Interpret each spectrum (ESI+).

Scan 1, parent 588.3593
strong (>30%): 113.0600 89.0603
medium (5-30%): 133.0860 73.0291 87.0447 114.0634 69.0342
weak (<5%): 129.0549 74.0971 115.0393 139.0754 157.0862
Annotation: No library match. No confident formula. Small ions: 113.0600 C6H9O2+, 89.0603 C4H9O2+, 87.0447 C4H7O2+, 73.0291 C3H5O2+, 69.0342 C4H5O+. Retention time: 4.8 min.

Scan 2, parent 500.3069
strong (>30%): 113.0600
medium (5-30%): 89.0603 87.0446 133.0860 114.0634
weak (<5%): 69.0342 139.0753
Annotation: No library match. No confident formula. Small ions: 113.0600 C6H9O2+, 89.0603 C4H9O2+, 87.0446 C4H7O2+. Retention time: 4.8 min.

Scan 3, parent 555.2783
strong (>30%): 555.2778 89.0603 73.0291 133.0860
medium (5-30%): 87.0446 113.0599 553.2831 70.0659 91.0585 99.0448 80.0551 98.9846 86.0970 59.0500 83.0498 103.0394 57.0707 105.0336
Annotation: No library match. No confident formula. Small ions: 113.0599 C6H9O2+, 103.0394 C4H7O3+, 99.0448 C5H7O2+, 89.0603 C4H9O2+, 87.0446 C4H7O2+, 86.0970 C5H12N+, 83.0498 C5H7O+, 73.0291 C3H5O2+, 70.0659 C4H8N+, 57.0707 C4H9+. Retention time: 4.7 min.

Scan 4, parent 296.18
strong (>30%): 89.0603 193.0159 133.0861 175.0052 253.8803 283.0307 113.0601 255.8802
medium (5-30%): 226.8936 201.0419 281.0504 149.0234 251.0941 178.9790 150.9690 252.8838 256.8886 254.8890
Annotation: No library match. No confident formula. Small ions: 133.0861 C6H13O3+, 89.0603 C4H9O2+. Retention time: 4.7 min.

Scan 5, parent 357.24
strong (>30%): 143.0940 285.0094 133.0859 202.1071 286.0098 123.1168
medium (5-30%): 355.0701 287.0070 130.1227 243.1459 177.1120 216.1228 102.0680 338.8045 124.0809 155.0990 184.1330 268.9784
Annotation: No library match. No confident formula. Small ions: 123.1168 C9H15+. Retention time: 4.8 min.

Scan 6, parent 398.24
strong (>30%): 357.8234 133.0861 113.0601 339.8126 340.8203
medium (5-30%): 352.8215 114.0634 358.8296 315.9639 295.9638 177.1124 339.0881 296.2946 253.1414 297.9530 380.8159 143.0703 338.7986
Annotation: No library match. No confident formula. Small ions: 113.0601 C6H9O2+. Retention time: 4.7 min.

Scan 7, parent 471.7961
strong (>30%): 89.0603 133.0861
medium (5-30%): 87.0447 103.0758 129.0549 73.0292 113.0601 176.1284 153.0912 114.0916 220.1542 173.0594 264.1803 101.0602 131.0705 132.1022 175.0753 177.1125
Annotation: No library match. No confident formula. Small ions: 133.0861 C6H13O3+, 132.1022 C6H14NO2+, 131.0705 C6H11O3+, 129.0549 C6H9O3+, 114.0916 C6H12NO+, 113.0601 C6H9O2+, 103.0758 C5H11O2+, 101.0602 C5H9O2+, 89.0603 C4H9O2+, 87.0447 C4H7O2+, 73.0292 C3H5O2+. Retention time: 4.8 min.

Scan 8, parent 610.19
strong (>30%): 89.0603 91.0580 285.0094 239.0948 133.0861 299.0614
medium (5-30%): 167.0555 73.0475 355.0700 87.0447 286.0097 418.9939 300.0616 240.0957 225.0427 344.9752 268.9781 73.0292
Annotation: Likely siloxane background ion. Retention time: 4.8 min.

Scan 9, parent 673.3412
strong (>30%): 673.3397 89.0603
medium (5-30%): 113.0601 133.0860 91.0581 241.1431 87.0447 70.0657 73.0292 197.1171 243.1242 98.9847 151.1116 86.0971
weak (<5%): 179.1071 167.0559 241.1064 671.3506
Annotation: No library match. No confident formula. Small ions: 113.0601 C6H9O2+, 89.0603 C4H9O2+, 87.0447 C4H7O2+, 86.0971 C5H12N+, 73.0292 C3H5O2+, 70.0657 C4H8N+. Retention time: 4.8 min.

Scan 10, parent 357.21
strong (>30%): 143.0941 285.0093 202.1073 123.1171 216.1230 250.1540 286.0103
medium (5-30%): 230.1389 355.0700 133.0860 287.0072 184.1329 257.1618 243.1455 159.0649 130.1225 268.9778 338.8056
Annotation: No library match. No confident formula. Small ions: 123.1171 C9H15+. Retention time: 4.7 min.

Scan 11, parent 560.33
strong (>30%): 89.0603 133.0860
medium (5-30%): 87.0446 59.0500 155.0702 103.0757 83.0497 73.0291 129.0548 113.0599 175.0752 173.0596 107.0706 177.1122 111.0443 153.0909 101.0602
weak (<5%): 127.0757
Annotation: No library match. No confident formula. Small ions: 129.0548 C6H9O3+, 113.0599 C6H9O2+, 111.0443 C6H7O2+, 107.0706 C4H11O3+, 103.0757 C5H11O2+, 101.0602 C5H9O2+, 89.0603 C4H9O2+, 87.0446 C4H7O2+, 83.0497 C5H7O+, 73.0291 C3H5O2+, 59.0500 C3H7O+. Retention time: 4.7 min.

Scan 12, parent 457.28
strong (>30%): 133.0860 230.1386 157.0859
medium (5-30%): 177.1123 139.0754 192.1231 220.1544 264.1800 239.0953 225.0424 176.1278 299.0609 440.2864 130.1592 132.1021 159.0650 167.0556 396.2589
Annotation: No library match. No confident formula. Small ions: 132.1021 C6H14NO2+, 130.1592 C8H20N+. Retention time: 4.8 min.

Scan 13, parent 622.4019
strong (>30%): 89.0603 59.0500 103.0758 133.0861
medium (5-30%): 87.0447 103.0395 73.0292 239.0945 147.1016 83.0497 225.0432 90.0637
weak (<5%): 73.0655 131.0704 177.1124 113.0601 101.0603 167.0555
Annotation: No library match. No confident formula. Small ions: 133.0861 C6H13O3+, 103.0758 C5H11O2+, 103.0395 C4H7O3+, 89.0603 C4H9O2+, 87.0447 C4H7O2+, 83.0497 C5H7O+, 73.0292 C3H5O2+, 59.0500 C3H7O+. Retention time: 4.7 min.

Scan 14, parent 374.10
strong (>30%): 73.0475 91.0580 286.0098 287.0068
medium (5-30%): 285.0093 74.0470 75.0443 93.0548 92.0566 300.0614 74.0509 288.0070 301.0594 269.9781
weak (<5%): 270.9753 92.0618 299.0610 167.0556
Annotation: Likely metal adduct ion. Retention time: 4.7 min.

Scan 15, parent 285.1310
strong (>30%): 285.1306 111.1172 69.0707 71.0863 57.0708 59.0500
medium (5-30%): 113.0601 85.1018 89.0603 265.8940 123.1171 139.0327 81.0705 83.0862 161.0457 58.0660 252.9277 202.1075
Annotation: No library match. No confident formula. Small ions: 123.1171 C9H15+, 113.0601 C6H9O2+, 111.1172 C8H15+, 89.0603 C4H9O2+, 85.1018 C6H13+, 83.0862 C6H11+, 81.0705 C6H9+, 71.0863 C5H11+, 69.0707 C5H9+, 59.0500 C3H7O+, 58.0660 C3H8N+. Retention time: 4.7 min.

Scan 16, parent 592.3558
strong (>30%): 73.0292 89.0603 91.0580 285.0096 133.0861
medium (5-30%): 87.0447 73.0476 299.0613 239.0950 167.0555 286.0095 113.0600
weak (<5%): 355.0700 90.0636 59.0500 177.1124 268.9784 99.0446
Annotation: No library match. No confident formula. Small ions: 133.0861 C6H13O3+, 113.0600 C6H9O2+, 89.0603 C4H9O2+, 87.0447 C4H7O2+, 73.0292 C3H5O2+. Retention time: 4.8 min.

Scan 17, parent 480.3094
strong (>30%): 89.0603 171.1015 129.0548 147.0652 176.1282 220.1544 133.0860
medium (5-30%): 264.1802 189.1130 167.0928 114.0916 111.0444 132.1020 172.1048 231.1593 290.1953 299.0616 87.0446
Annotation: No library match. No confident formula. Small ions: 129.0548 C6H9O3+, 114.0916 C6H12NO+, 111.0444 C6H7O2+, 89.0603 C4H9O2+, 87.0446 C4H7O2+. Retention time: 4.8 min.

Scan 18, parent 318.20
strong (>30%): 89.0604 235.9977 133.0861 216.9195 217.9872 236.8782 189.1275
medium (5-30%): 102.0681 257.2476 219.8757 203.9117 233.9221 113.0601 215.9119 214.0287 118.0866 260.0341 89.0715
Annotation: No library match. No confident formula. Small ions: 133.0861 C6H13O3+, 118.0866 C5H12NO2+, 113.0601 C6H9O2+, 89.0715 C3H9N2O+, 89.0604 C4H9O2+. Retention time: 4.7 min.

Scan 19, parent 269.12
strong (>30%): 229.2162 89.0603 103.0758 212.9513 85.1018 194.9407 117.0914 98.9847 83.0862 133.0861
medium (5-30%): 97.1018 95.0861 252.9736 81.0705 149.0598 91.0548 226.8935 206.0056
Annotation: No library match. No confident formula. Small ions: 133.0861 C6H13O3+, 117.0914 C6H13O2+, 103.0758 C5H11O2+, 97.1018 C7H13+, 95.0861 C7H11+, 91.0548 C7H7+, 89.0603 C4H9O2+, 85.1018 C6H13+, 83.0862 C6H11+, 81.0705 C6H9+. Retention time: 4.7 min.

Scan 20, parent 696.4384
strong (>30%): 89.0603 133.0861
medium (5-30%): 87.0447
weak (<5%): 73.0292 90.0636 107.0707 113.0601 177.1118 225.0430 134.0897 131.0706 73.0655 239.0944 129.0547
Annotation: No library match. No confident formula. Small ions: 133.0861 C6H13O3+, 89.0603 C4H9O2+, 87.0447 C4H7O2+. Retention time: 4.7 min.

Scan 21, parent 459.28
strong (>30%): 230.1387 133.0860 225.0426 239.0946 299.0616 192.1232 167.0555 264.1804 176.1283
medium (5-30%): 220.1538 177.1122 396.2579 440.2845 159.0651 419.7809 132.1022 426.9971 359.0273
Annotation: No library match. No confident formula. Small ions: 132.1022 C6H14NO2+. Retention time: 4.8 min.

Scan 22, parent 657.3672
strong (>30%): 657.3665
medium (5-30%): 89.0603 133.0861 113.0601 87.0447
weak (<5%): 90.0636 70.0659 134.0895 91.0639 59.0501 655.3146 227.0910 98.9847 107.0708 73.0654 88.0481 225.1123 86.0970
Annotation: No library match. No confident formula. Small ions: 113.0601 C6H9O2+, 89.0603 C4H9O2+, 87.0447 C4H7O2+, 70.0659 C4H8N+. Retention time: 4.8 min.

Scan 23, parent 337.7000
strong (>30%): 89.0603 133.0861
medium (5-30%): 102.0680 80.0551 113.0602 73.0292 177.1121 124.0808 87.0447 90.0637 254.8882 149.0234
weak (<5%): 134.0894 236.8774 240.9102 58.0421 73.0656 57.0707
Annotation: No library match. No confident formula. Small ions: 113.0602 C6H9O2+, 89.0603 C4H9O2+, 87.0447 C4H7O2+, 73.0292 C3H5O2+. Retention time: 4.8 min.

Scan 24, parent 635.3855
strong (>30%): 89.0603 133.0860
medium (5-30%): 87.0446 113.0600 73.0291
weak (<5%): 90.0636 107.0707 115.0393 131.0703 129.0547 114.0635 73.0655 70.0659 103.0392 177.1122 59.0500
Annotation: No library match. No confident formula. Small ions: 113.0600 C6H9O2+, 89.0603 C4H9O2+, 87.0446 C4H7O2+, 73.0291 C3H5O2+. Retention time: 4.7 min.

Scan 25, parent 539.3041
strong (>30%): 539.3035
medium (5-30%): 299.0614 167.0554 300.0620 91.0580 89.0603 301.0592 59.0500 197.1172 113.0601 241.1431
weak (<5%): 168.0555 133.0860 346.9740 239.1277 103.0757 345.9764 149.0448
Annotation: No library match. No confident formula. Small ions: 113.0601 C6H9O2+, 103.0757 C5H11O2+, 89.0603 C4H9O2+, 59.0500 C3H7O+. Retention time: 4.7 min.

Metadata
Species: Theonella swinhoei
Mass spectrometer: Q Exactive
Preparation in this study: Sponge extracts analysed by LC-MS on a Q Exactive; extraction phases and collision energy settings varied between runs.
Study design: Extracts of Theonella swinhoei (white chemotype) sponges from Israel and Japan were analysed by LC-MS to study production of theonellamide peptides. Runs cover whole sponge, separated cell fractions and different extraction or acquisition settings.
Dataset: Theonella swinhoei (white chemotype)
Accession: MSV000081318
